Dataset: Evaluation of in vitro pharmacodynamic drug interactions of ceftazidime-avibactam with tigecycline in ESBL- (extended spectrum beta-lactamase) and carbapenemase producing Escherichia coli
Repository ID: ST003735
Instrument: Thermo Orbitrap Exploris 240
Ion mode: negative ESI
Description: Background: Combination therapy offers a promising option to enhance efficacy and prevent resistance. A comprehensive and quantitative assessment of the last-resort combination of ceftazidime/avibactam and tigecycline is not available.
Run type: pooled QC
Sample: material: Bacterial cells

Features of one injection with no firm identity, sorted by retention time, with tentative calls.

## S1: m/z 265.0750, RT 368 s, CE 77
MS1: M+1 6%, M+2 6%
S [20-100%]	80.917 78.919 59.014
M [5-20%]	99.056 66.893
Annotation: Ion formula probably C10H17O6S-. This scan alone may not settle the call. Some main peaks are unassigned, so the spectrum may be mixed.

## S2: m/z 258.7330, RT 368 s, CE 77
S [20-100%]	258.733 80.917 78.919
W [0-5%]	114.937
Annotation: Reads as inorganic or metal-containing ion. This scan alone may not settle the call.

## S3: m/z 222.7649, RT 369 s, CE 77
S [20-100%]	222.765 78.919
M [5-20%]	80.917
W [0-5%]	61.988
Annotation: Reads as inorganic or metal-containing ion. This scan alone may not settle the call.

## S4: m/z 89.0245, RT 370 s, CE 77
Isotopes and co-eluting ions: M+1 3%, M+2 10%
S [20-100%]	89.025 [C3H5O3- (precursor)] 43.019 [C2H3O-]
M [5-20%]	49.643
Annotation: The ion is C3H5O3-. This scan alone may not settle the call.

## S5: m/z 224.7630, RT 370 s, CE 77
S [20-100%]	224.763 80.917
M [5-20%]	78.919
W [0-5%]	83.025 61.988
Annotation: Reads as inorganic or metal-containing ion.

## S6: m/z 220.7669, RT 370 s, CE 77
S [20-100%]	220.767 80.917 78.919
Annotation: Reads as inorganic or metal-containing ion.

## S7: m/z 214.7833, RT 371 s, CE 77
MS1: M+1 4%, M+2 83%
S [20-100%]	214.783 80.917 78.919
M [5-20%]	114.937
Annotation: Reads as inorganic or metal-containing ion.

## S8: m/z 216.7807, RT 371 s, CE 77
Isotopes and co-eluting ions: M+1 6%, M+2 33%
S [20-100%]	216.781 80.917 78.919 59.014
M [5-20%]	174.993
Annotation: Reads as inorganic or metal-containing ion.

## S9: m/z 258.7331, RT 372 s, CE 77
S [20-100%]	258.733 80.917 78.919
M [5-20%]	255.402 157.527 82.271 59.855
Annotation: Reads as inorganic or metal-containing ion. This scan alone may not settle the call.

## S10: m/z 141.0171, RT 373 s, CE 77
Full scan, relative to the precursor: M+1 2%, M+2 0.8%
S [20-100%]	59.014 [C2H3O2-]
Annotation: Ion formula probably C4H6NaO4-. Another ion of the same compound would help confirm this.

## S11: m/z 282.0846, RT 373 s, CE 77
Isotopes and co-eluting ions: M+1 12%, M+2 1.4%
S [20-100%]	150.042 [C5H4N5O- (*n1cnc2c(=O)[nH]c(N)nc21)]
M [5-20%]	282.083 [C10H12N5O5- (precursor)] 245.934 133.016 66.010 65.999 [C3NO-]
W [0-5%]	108.021 [C4H2N3O-]
Annotation: [M-H]- of C10H13N5O5, probably Guanosine, Nc1nc2c(ncn2C2OC(CO)C(O)C2O)c(=O)[nH]1.
Chance of each structure for C10H13N5O5 [M-H]-: 83% Guanosine, Nc1nc2c(ncn2C2OC(CO)C(O)C2O)c(=O)[nH]1; 17% not listed

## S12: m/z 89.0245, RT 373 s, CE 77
S [20-100%]	89.025 [C3H5O3- (precursor)] 43.019 [C2H3O-]
M [5-20%]	52.239
Annotation: The ion is C3H5O3-. This scan alone may not settle the call.

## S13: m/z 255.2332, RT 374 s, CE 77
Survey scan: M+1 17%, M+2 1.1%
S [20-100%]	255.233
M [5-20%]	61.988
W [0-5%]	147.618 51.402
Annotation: The ion is C16H31O2-. This scan alone may not settle the call.

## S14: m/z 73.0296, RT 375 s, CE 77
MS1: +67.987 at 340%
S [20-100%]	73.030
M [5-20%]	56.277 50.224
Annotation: Ion formula probably C3H5O2-. This scan alone may not settle the call.

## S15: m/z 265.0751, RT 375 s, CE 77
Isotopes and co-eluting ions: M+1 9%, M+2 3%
S [20-100%]	59.014 [C2H3O2-]
M [5-20%]	224.549 100.713 78.765 64.640 63.855
Annotation: Ion formula probably C10H17O6S-. This scan alone may not settle the call.

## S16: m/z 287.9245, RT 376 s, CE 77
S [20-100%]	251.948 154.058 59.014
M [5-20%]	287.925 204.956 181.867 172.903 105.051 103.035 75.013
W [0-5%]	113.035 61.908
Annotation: Neutral losses: HCl to 251.948. Formula: undetermined. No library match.
